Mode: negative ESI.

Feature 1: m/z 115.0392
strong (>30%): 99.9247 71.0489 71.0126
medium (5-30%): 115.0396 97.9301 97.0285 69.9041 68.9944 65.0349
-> Losses from the precursor: CO2 to 71.0489. The spectrum may be mixed. RT = 9.6 min Energy setting: 30.

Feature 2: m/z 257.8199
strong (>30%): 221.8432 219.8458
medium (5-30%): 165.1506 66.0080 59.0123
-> Likely inorganic or metal-containing ion. (p = 0.80). RT = 9.6 min Energy setting: 30.

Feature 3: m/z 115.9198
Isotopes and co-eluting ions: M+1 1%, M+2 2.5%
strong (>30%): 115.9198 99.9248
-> Likely inorganic or metal-containing ion. A better scan would help confirm this. (p = 0.76). RT = 9.6 min Energy setting: 30.

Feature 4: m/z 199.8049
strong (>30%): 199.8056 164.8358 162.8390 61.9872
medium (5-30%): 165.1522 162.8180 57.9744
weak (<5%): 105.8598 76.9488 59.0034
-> Likely inorganic or metal-containing ion. (p = 0.80) The spectrum may be mixed. RT = 9.6 min Energy setting: 30.

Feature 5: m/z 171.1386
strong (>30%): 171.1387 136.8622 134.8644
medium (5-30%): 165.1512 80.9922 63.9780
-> Ion formula probably C10H19O2-. A better scan would help confirm this. Much of the strong signal is not assigned to this ion. The spectrum may be mixed. RT = 9.7 min Energy setting: 30.

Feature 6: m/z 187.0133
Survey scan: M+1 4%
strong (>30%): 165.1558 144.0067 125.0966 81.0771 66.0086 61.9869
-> Likely inorganic or metal-containing ion. A better scan would help confirm this. (p = 0.78). RT = 9.7 min Energy setting: 30.

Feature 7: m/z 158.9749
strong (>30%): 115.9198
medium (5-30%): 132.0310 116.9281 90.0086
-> Likely inorganic or metal-containing ion. (p = 0.80) The spectrum may be mixed. RT = 9.7 min Energy setting: 30.

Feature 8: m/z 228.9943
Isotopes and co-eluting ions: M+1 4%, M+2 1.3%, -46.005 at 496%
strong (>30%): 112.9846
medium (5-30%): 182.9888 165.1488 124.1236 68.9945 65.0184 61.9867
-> Composition C4H3F6O4-; not identified further. This ion alone may not settle the call. RT = 9.7 min Energy setting: 30.

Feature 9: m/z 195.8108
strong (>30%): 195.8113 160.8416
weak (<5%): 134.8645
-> Likely inorganic or metal-containing ion. (p = 0.65). RT = 9.7 min Energy setting: 30.

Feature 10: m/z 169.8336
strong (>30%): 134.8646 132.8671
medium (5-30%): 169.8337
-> Likely inorganic or metal-containing ion. A better scan would help confirm this. (p = 0.78). RT = 9.7 min Energy setting: 30.

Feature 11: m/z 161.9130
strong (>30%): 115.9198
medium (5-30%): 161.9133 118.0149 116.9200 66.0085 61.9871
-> Likely inorganic or metal-containing ion. (p = 0.80). RT = 9.7 min Energy setting: 30.

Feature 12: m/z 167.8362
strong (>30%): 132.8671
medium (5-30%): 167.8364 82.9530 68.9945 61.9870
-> Likely inorganic or metal-containing ion. (p = 0.80). RT = 9.7 min Energy setting: 30.

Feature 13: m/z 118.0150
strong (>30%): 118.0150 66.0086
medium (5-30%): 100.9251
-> Composition C3H4NO4-; not identified further. A better scan would help confirm this. The spectrum may be mixed. RT = 9.7 min Energy setting: 30.

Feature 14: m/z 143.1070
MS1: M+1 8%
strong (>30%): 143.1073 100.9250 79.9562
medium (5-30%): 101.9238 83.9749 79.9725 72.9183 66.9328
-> Likely inorganic or metal-containing ion. (p = 0.80). RT = 9.7 min Energy setting: 30.

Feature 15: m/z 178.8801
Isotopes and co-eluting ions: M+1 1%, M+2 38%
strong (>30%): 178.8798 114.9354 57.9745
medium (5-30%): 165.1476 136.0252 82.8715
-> Likely inorganic or metal-containing ion. (p = 0.80). RT = 9.7 min Energy setting: 30.

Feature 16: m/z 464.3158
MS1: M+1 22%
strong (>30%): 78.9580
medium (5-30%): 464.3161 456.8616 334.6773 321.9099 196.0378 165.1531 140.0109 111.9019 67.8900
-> Ion formula probably C23H47NO6P-. A better scan would help confirm this. RT = 9.7 min Energy setting: 30.

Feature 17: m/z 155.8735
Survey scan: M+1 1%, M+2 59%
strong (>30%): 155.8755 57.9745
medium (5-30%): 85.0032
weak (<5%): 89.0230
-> Likely inorganic or metal-containing ion. A better scan would help confirm this. (p = 0.78). RT = 9.7 min Energy setting: 30.

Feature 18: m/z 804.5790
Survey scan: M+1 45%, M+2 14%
strong (>30%): 281.2495 [C18H33O2-] 255.2337 [C16H31O2-]
medium (5-30%): 787.9811 714.4899 [C39H71O9P-•] 689.7268 660.5811 [C38H78NO7- loss of C5H5O3P] 165.2010 165.1488 62.0861
-> Tentatively the lipid PC 34:1 (C42H82NO8P, [M+HCOO]-). (p = 0.69). RT = 9.7 min Energy setting: 30.

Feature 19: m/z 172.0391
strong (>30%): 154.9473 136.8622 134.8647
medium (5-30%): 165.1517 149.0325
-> Likely inorganic or metal-containing ion. (p = 0.80) The spectrum may be mixed. RT = 9.7 min Energy setting: 30.

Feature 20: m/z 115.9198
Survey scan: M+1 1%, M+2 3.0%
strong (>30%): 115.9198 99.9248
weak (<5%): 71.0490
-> Likely inorganic or metal-containing ion. A better scan would help confirm this. (p = 0.78). RT = 9.8 min Energy setting: 30.

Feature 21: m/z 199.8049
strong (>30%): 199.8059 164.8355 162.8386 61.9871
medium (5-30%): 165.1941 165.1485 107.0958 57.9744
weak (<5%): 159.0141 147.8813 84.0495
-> Likely inorganic or metal-containing ion. (p = 0.80) The spectrum may be mixed. RT = 9.8 min Energy setting: 30.

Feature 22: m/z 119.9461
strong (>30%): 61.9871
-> Likely inorganic or metal-containing ion. (p = 0.65). RT = 9.8 min Energy setting: 30.

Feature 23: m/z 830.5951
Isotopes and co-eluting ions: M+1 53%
strong (>30%): 281.2495 [C18H33O2-]
medium (5-30%): 670.2798 660.6079 341.3849 249.0882 235.8405 165.1435 61.9872
weak (<5%): 111.8757 65.9312 60.0436
-> Likely the lipid PC 36:2 (C44H84NO8P, [M+HCOO]-). A better scan would help confirm this. (p = 0.73). RT = 9.8 min Energy setting: 30.

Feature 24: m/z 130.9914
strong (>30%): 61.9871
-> Likely inorganic or metal-containing ion. A better scan would help confirm this. (p = 0.75). RT = 9.8 min Energy setting: 30.

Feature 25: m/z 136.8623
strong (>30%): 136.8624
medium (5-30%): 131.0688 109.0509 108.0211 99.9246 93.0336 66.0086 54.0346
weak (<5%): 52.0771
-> No annotation. The spectrum may be mixed. RT = 9.8 min Energy setting: 30.

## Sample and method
Species: Homo sapiens
Acquired on: Thermo Q Exactive Orbitrap
Preparation in this study: Cells detached with trypsin, extracted in 80% methanol, sonicated 30 min at 4 C, kept at -20 C for 1 h; supernatant analysed by reversed-phase UHPLC (HSS T3) ESI-MS/MS on Q Exactive, positive and negative mode.
Strain: 5637 bladder cancer cell line
Method: negative mode, reversed phase
Material: cultured cells
Treatment: normoxia (control)
Time: 24 h
Title: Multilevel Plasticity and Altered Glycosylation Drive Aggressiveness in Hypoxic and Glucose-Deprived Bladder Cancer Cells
